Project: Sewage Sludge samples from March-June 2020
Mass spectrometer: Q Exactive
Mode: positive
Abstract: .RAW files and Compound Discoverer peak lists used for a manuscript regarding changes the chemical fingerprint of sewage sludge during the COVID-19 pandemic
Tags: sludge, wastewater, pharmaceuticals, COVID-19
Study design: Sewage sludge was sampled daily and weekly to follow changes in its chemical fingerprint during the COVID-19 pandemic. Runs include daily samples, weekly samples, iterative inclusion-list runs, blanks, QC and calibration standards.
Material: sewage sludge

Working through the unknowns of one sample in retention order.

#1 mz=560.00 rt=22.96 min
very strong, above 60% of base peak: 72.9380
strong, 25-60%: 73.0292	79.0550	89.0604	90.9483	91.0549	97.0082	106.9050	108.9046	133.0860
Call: Reads as inorganic or metal-containing ion. This scan alone may not settle the call.

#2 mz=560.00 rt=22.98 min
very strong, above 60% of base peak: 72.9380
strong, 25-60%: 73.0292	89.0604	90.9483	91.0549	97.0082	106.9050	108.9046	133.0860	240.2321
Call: Reads as inorganic or metal-containing ion. This scan alone may not settle the call.

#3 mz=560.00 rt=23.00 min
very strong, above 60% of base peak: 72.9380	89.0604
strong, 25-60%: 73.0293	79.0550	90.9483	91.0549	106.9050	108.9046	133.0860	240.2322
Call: Reads as inorganic or metal-containing ion. This scan alone may not settle the call.

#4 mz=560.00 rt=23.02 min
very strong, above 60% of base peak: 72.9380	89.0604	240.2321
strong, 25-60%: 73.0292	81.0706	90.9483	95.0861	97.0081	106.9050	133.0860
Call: Reads as inorganic or metal-containing ion. This scan alone may not settle the call.

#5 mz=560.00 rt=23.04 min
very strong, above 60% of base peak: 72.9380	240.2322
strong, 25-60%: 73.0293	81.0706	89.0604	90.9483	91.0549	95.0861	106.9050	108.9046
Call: Reads as inorganic or metal-containing ion. This scan alone may not settle the call.

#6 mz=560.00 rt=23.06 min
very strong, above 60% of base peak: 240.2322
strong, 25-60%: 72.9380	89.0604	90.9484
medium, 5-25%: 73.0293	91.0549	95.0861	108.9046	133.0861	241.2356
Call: Reads as inorganic or metal-containing ion. This scan alone may not settle the call.

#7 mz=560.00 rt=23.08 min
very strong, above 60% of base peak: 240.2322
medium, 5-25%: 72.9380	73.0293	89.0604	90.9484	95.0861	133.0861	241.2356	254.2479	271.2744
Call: Reads as inorganic or metal-containing ion. This scan alone may not settle the call.

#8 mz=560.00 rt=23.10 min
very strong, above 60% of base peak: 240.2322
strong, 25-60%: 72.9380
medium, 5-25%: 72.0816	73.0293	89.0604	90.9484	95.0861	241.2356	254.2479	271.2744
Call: Reads as inorganic or metal-containing ion. This scan alone may not settle the call.

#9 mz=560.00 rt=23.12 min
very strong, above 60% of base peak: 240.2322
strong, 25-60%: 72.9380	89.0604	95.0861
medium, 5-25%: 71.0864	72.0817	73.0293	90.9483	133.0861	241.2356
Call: Reads as inorganic or metal-containing ion. This scan alone may not settle the call.

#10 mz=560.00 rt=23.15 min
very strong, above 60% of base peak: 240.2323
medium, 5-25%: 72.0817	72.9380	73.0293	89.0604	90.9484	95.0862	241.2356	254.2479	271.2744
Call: Reads as inorganic or metal-containing ion. This scan alone may not settle the call.

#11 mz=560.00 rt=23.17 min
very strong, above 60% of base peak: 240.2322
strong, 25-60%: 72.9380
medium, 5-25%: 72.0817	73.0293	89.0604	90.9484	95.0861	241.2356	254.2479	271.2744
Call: Reads as inorganic or metal-containing ion. This scan alone may not settle the call.

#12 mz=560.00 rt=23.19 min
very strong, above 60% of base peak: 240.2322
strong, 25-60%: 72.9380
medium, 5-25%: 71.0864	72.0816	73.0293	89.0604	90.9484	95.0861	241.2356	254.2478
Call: Reads as inorganic or metal-containing ion. This scan alone may not settle the call.

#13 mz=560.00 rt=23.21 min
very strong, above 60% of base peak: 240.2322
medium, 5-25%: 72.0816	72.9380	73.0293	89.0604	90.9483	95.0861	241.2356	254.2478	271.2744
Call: Reads as inorganic or metal-containing ion. This scan alone may not settle the call.

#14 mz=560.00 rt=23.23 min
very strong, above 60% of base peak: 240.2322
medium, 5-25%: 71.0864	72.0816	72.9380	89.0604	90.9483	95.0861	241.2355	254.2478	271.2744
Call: Reads as inorganic or metal-containing ion. This scan alone may not settle the call.

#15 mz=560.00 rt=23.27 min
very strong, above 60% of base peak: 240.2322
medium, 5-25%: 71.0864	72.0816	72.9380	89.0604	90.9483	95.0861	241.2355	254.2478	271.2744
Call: Reads as inorganic or metal-containing ion. This scan alone may not settle the call.

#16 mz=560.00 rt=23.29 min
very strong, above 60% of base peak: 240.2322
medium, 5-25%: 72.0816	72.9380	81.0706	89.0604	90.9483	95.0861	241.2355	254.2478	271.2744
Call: Reads as inorganic or metal-containing ion. This scan alone may not settle the call.

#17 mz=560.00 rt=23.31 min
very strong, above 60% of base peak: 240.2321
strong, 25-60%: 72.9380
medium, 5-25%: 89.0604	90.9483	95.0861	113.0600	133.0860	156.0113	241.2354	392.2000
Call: Reads as inorganic or metal-containing ion. This scan alone may not settle the call.

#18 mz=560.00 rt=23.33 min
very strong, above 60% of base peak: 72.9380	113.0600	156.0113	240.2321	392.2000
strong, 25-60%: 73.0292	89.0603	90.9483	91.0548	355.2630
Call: Reads as inorganic or metal-containing ion. This scan alone may not settle the call.

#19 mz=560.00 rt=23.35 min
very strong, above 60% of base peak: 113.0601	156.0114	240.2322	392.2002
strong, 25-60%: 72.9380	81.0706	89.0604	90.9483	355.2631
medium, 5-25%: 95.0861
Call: Reads as inorganic or metal-containing ion. This scan alone may not settle the call.

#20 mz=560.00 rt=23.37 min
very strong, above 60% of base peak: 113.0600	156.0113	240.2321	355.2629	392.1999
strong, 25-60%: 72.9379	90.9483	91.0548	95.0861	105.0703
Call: Reads as inorganic or metal-containing ion. This scan alone may not settle the call.

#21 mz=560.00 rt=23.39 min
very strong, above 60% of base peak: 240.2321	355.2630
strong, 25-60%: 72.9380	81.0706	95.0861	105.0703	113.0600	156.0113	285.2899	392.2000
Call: Reads as inorganic or metal-containing ion. This scan alone may not settle the call.

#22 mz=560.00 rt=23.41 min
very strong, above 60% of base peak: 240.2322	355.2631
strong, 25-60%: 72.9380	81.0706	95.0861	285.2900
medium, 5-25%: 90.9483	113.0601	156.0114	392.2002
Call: Reads as inorganic or metal-containing ion. This scan alone may not settle the call.

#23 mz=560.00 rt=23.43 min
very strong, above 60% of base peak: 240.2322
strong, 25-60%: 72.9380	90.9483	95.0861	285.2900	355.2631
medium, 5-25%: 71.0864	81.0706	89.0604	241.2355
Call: Reads as inorganic or metal-containing ion. This scan alone may not settle the call.

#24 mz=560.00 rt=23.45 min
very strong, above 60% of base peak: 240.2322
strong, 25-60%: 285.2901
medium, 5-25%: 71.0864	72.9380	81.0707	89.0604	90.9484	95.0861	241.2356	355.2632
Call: Reads as inorganic or metal-containing ion. This scan alone may not settle the call.

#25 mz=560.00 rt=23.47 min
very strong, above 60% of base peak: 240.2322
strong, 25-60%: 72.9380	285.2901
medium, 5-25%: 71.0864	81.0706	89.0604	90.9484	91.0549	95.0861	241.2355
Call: Reads as inorganic or metal-containing ion. This scan alone may not settle the call.

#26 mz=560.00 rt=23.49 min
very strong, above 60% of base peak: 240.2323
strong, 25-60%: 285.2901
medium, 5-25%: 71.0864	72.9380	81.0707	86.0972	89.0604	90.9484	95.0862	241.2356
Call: Reads as inorganic or metal-containing ion. This scan alone may not settle the call.

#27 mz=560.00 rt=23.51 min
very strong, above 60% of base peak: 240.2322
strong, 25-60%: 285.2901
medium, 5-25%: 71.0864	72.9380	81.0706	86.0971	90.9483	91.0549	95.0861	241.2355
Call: Reads as inorganic or metal-containing ion. This scan alone may not settle the call.

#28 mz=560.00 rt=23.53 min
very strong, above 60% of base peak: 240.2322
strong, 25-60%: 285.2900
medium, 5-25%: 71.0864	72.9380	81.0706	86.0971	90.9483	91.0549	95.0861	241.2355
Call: Reads as inorganic or metal-containing ion. This scan alone may not settle the call.

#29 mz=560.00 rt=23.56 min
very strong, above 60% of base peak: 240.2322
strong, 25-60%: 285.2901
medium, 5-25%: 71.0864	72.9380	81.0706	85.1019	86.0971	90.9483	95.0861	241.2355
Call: Reads as inorganic or metal-containing ion. This scan alone may not settle the call.

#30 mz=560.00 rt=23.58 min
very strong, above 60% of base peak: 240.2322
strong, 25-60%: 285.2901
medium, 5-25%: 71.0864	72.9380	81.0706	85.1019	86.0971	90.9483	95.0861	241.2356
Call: Reads as inorganic or metal-containing ion. This scan alone may not settle the call.

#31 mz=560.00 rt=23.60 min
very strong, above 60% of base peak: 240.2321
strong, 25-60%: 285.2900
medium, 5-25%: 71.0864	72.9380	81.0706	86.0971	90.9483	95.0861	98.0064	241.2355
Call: Reads as inorganic or metal-containing ion. This scan alone may not settle the call.

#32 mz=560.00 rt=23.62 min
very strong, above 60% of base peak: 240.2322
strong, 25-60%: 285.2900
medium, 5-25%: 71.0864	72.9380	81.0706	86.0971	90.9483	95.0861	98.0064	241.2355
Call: Reads as inorganic or metal-containing ion. This scan alone may not settle the call.

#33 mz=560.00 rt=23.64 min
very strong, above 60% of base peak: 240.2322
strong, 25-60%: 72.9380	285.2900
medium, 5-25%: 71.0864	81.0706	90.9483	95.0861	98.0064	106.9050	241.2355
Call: Reads as inorganic or metal-containing ion. This scan alone may not settle the call.

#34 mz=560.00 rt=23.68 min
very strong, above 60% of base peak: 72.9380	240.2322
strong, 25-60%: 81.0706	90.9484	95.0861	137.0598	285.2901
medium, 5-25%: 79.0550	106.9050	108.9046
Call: Reads as inorganic or metal-containing ion. This scan alone may not settle the call.
